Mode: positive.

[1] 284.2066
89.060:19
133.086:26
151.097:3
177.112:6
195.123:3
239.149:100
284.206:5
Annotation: Formula: undetermined. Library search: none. Retention 2.2 min.

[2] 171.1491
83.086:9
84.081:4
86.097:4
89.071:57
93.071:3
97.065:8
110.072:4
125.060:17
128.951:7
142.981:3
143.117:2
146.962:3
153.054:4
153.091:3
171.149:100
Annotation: Low-mass fragments fit 97.065 C6H9O+, 89.071 C3H9N2O+, 86.097 C5H12N+, 84.081 C5H10N+, 83.086 C6H11+. Formula: undetermined. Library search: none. Retention 2.1 min.

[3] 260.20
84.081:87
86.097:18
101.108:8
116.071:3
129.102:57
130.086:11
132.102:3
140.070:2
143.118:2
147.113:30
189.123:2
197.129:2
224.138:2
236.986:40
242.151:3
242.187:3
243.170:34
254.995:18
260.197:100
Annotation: Low-mass fragments fit 86.097 C5H12N+, 84.081 C5H10N+. Often a marker: 86.097 (leucine or isoleucine immonium), 84.081 (lysine or pipecolate immonium); isomers are possible. Formula: undetermined. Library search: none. Retention 2.3 min.

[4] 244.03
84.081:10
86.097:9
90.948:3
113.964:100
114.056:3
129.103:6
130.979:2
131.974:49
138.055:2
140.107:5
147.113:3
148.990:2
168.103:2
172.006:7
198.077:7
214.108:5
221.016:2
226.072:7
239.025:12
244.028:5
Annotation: Formula: undetermined. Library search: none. Retention 2.2 min.

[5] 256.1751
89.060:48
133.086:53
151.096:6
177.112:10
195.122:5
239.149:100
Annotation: Formula: undetermined. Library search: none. Retention 2.0 min.

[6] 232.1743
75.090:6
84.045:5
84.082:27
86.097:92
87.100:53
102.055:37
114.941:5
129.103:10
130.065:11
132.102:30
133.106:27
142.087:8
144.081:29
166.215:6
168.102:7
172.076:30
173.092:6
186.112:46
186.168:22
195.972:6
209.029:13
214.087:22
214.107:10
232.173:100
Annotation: Ion formula probably C11H23N2O3+. The selected precursor is its M+1 isotope peak. Estimated probability 0.58. Retention 2.2 min.

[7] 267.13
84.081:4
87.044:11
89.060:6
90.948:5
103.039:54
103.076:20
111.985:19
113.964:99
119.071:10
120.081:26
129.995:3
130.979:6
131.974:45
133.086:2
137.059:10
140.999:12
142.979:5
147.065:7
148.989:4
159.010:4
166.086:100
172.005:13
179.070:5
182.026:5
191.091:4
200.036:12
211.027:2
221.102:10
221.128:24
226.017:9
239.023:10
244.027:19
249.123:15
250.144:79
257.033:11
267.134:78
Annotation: Low-mass fragments fit 119.071 C5H11O3+, 103.076 C5H11O2+, 103.039 C4H7O3+, 89.060 C4H9O2+, 87.044 C4H7O2+. Formula: undetermined. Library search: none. Retention 2.0 min.

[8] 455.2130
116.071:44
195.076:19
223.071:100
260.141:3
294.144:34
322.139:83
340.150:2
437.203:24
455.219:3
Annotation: Low-mass fragments fit 116.071 C5H10NO2+. Formula: undetermined. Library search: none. Retention 2.1 min.

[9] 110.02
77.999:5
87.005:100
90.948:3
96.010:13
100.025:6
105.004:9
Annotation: Probably not a sample metabolite as such: magnesium adduct ion, MgC2H4N3O+. Estimated probability 0.92. Retention 1.9 min.

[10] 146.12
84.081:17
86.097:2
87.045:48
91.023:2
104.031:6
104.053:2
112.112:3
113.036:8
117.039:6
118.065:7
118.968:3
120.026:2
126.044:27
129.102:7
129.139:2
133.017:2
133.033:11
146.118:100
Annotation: Low-mass fragments fit 87.045 C4H7O2+, 84.081 C5H10N+. Often a marker: 84.081 (lysine or pipecolate immonium); isomers are possible. Formula: undetermined. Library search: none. Retention 2.0 min.

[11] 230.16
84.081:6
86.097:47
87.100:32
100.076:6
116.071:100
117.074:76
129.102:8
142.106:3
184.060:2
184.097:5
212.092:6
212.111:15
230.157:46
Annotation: Low-mass fragments fit 129.102 C6H13N2O+. Formula: undetermined. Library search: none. Retention 2.2 min.

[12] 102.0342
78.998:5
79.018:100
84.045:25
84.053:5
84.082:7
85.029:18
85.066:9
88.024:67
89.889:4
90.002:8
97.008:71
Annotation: Formula: undetermined. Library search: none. Retention 2.0 min.

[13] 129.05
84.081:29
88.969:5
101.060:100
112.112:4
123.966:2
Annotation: Formula: undetermined. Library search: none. Retention 2.2 min.

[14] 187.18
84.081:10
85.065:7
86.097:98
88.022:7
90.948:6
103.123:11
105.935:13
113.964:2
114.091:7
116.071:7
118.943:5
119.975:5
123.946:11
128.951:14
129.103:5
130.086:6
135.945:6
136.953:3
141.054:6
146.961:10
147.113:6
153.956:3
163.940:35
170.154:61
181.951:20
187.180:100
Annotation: Low-mass fragments fit 129.103 C6H13N2O+, 114.091 C6H12NO+, 103.123 C5H15N2+, 86.097 C5H12N+, 85.065 C5H9O+, 84.081 C5H10N+. Often a marker: 86.097 (leucine or isoleucine immonium); isomers are possible. Formula: undetermined. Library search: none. Retention 2.1 min.

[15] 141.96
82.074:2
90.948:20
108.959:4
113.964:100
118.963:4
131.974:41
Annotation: Reads as inorganic or metal-containing ion. Estimated probability 0.80. Retention 2.1 min.

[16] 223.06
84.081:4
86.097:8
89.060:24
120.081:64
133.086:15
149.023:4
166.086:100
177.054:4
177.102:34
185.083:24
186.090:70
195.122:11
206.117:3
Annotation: Low-mass fragments fit 89.060 C4H9O2+. Often a marker: 89.060 (polyethylene glycol unit); isomers are possible. Formula: undetermined. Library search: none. Retention 2.0 min.

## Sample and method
Organism or sample type: Homo sapiens
Mass spectrometer: Q Exactive
Study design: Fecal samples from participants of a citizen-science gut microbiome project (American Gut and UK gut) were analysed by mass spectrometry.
Method: Q Exactive
Material: feces
Title: AMG SeedGrant
Accession: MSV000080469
